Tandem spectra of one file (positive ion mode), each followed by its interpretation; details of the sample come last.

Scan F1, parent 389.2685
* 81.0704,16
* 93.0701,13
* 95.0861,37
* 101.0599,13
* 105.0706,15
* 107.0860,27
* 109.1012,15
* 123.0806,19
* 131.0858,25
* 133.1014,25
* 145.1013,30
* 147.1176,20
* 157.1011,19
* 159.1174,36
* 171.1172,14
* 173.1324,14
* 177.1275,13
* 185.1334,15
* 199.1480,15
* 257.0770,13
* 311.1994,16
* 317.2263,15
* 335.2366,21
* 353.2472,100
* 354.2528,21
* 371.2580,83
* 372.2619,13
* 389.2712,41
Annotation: Precursor loses H2O to 371.2580, 2 H2O to 353.2472, 3 H2O to 335.2366. [M+H-2H2O]+ of C24H40O6; probably CC(CCC(=O)O)C1CCC2C3C(O)C(O)C4CC(O)CCC4(C)C3CC(O)C12C or a near isomer. (p = 0.81). Elutes at 3.7 min.
Candidates, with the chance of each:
- 3beta,7alpha,12alpha-Trihydroxychol-5-en-24-oic Acid, CC(CCC(=O)O)C1CCC2C3C(O)C=C4CC(O)CCC4(C)C3CC(O)C12C as [M+H-H2O]+: 0.11
- CC(CCC(=O)O)C1CCC2C3C(O)C(O)C4CC(O)CCC4(C)C3CC(O)C12C as [M+H-2H2O]+: 0.05
- CC(CCC(=O)O)C1CCC2C3C(=O)C(O)C4CC(O)CCC4(C)C3CCC12C as [M+H-H2O]+: 0.04
- something else: 0.80

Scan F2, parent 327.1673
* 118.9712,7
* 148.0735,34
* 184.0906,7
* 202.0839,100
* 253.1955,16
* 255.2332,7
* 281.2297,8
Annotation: Ion formula probably C17H24N2NaO3+. (p = 0.69). Elutes at 3.7 min.

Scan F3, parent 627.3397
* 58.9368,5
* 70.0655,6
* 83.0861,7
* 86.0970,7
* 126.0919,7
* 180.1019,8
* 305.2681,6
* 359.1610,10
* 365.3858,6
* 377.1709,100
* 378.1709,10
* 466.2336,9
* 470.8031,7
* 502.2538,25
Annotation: Ion formula probably C33H47N4O8+. (p = 0.63). Elutes at 3.7 min.

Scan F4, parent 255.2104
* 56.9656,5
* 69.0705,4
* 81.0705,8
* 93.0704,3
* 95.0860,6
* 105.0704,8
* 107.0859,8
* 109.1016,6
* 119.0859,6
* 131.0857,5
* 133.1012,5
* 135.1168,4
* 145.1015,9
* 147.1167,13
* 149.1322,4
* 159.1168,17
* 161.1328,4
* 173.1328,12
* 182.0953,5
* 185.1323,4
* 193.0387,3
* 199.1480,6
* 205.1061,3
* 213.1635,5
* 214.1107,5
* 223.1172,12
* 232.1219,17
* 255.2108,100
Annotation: Precursor loses C3H6 to 213.1635, C4H8 to 199.1480. Ion formula probably C19H27+. (p = 0.78). Elutes at 3.7 min.

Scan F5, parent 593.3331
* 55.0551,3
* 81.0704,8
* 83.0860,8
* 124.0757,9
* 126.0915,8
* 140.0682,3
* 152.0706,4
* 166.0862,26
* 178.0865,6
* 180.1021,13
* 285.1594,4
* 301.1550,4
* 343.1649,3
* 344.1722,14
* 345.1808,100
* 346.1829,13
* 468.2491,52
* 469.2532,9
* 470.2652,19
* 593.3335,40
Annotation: Tentatively Urobilinogen, CCC1=C(C)C(Cc2[nH]c(Cc3[nH]c(CC4NC(=O)C(C)=C4CC)c(C)c3CCC(=O)O)c(CCC(=O)O)c2C)NC1=O (C33H44N4O6, [M+H]+). (p = 0.54). Elutes at 3.8 min.
Candidates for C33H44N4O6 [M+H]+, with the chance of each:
- Urobilinogen, CCC1=C(C)C(Cc2[nH]c(Cc3[nH]c(CC4NC(=O)C(C)=C4CC)c(C)c3CCC(=O)O)c(CCC(=O)O)c2C)NC1=O: 0.54
- something else: 0.46

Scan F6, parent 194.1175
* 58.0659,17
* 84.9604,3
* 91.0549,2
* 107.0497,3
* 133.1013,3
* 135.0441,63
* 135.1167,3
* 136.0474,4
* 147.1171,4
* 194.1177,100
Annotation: Precursor loses C3H9N to 135.0441. Tentatively (4-carboxyphenyl)methyl-trimethylazanium, C[N+](C)(C)Cc1ccc(C(=O)O)cc1 (C11H16NO2, [M]+). (p = 0.57). Elutes at 3.8 min.
Candidates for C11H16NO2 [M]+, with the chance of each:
- (4-carboxyphenyl)methyl-trimethylazanium, C[N+](C)(C)Cc1ccc(C(=O)O)cc1: 0.57
- (3-carboxyphenyl)methyl-trimethylazanium, C[N+](C)(C)Cc1cccc(C(=O)O)c1: 0.06
- something else: 0.37

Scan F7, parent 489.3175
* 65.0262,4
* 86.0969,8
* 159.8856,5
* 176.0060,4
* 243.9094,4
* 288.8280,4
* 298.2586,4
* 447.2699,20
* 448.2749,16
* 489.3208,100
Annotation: Precursor loses C3H6 to 447.2699. Small ions: 86.0969 C5H12N+. Elutes at 3.9 min.

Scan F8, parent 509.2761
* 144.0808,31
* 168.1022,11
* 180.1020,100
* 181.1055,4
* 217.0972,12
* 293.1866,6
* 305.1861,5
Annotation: Small ions: 144.0808 C10H10N+. Candidate ion formulas, none certain: C28H37N4O5+, score 0.18. Elutes at 3.9 min.

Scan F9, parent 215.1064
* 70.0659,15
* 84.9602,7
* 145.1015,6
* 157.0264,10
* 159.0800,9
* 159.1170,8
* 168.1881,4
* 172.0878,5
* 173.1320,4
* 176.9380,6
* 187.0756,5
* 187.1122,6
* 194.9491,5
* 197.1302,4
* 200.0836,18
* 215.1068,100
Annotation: Precursor loses CO to 187.1122, C2H4 to 187.0756. Small ions: 159.1170 C12H15+, 145.1015 C11H13+, 70.0659 C4H8N+. Elutes at 3.9 min.

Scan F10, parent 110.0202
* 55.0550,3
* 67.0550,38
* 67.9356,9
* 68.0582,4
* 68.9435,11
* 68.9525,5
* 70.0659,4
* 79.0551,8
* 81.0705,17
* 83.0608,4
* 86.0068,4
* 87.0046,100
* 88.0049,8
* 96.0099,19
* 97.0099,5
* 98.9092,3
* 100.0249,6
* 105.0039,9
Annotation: Reads as magnesium adduct ion (MgC2H4N3O+). A better scan would help confirm this. (p = 0.90). Elutes at 3.9 min.

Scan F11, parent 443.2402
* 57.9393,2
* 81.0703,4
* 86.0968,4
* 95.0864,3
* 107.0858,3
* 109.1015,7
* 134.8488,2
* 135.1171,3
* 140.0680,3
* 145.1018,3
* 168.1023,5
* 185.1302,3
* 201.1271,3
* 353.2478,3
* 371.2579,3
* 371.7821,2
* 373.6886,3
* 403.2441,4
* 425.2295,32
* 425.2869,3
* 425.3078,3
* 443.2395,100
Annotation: Precursor loses H2O to 425.2295. Small ions: 109.1015 C8H13+, 86.0968 C5H12N+, 81.0703 C6H9+. Candidate ion formulas, none certain: C21H35N2O8+, score 0.18. Elutes at 4.0 min.

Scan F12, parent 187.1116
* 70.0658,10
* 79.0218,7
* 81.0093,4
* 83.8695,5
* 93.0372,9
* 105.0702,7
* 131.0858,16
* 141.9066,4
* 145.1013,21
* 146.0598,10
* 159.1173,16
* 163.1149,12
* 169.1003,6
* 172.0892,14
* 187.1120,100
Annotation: Precursor loses H2O to 169.1003, CO to 159.1173, C2H2O to 145.1013. Small ions: 159.1173 C12H15+, 145.1013 C11H13+, 131.0858 C10H11+. Elutes at 4.0 min.

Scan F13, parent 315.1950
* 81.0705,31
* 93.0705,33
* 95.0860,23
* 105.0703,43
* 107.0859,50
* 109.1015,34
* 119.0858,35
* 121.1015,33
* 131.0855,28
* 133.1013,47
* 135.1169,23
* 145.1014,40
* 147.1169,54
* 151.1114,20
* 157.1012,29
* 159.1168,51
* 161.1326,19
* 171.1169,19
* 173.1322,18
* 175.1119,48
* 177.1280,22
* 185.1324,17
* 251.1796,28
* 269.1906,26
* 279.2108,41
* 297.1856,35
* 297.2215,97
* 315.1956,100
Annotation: Precursor loses H2O to 297.1856, CH2O2 to 269.1906, CH2O2 + H2O to 251.1796. The ion is C20H27O3+. (p = 1.00). Elutes at 4.0 min.

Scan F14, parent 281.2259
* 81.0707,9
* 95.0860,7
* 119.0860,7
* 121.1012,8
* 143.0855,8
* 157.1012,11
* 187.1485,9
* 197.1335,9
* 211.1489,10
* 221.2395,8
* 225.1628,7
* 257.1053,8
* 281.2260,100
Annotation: Precursor loses C4H8 to 225.1628. Ion formula probably C21H29+. (p = 0.77). Elutes at 4.0 min.
Candidates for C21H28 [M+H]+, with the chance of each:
- C=C(C)C1CCC23CC=CC4CCCC42C=CC(C)=C3C1: 0.19
- something else: 0.81

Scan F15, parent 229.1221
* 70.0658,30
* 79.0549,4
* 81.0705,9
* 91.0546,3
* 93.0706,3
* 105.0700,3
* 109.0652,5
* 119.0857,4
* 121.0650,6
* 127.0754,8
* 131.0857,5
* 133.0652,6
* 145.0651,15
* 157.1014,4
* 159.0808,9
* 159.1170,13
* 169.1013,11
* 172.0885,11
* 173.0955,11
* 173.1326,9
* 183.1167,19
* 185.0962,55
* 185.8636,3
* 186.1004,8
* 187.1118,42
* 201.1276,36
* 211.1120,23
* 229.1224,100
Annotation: Precursor loses H2O to 211.1120, CO to 201.1276, C2H2O to 187.1118, CH2O2 to 183.1167. Small ions: 169.1013 C13H13+, 159.1170 C12H15+, 70.0658 C4H8N+. Elutes at 4.0 min.

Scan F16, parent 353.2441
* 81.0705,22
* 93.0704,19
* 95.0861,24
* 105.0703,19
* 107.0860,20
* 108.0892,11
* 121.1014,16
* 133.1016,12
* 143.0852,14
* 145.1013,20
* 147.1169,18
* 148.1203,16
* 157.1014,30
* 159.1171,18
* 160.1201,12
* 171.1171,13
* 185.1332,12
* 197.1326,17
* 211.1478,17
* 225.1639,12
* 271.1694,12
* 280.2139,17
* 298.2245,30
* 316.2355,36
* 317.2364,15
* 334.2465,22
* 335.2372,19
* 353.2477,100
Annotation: Small ions: 157.1014 C12H13+, 95.0861 C7H11+, 81.0705 C6H9+. Candidate ion formulas, none certain: C19H33N2O4+, score 0.82. Top candidate: [M+H]+ of C19H32N2O4. Elutes at 4.0 min.

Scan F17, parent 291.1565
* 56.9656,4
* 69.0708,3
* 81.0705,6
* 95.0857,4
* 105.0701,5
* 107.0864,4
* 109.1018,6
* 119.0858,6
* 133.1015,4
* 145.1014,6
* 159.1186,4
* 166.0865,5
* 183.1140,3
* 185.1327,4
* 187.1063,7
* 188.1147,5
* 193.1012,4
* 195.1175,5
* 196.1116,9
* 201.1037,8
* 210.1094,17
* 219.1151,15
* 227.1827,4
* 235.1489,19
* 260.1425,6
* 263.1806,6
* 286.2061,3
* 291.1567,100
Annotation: Ion formula probably C15H24NaO4+. A better scan would help confirm this. Elutes at 4.0 min.

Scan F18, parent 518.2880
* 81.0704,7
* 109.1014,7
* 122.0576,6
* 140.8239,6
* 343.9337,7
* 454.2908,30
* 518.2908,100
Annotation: Ion formula probably C27H45NNaO5S+. A better scan would help confirm this. Elutes at 4.1 min.

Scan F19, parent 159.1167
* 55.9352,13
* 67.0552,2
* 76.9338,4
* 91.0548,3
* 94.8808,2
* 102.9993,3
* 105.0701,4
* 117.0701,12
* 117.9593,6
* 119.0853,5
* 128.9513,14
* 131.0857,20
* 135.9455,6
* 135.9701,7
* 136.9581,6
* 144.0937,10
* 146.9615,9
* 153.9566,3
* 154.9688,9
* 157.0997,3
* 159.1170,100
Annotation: Precursor loses C2H4 to 131.0857, C3H6 to 117.0701, C5H8 to 91.0548. Ion formula probably C12H15+. A better scan would help confirm this. Elutes at 4.1 min.

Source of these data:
Sample origin: Rattus norvegicus
Instrument: Q Exactive
Sample: material: feces; extract: methanol-water methanol-water (1:1); strain: Sprague Dawley; sleep: ad libitum; treatment: control diet; latitude and longitude as deposited: 42.06 N, 87.67 W; time: time point 4; method: C18 reverse phase, positive mode, Q Exactive
Study: ONR Primary - Stool and Plasma
